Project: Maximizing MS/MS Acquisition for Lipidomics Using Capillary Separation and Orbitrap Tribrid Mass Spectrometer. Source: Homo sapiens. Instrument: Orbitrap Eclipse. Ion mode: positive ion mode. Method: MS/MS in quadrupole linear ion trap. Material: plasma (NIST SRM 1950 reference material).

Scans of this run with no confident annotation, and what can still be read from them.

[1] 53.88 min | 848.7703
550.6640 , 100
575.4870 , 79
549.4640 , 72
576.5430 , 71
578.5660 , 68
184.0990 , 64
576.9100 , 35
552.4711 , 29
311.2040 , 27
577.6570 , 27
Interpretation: Ion formula probably C53H102NO6+.

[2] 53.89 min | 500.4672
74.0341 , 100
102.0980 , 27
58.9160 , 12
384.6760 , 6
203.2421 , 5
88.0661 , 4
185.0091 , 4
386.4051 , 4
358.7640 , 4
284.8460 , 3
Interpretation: Ion formula probably C30H62NO4+. This scan alone may not settle the call. Some main peaks are unassigned, so the spectrum may be mixed.

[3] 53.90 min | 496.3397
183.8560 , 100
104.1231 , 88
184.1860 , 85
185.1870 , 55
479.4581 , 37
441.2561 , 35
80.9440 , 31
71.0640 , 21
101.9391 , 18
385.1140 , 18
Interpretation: Ion formula probably C24H51NO7P+. Some main peaks are unassigned, so the spectrum may be mixed.
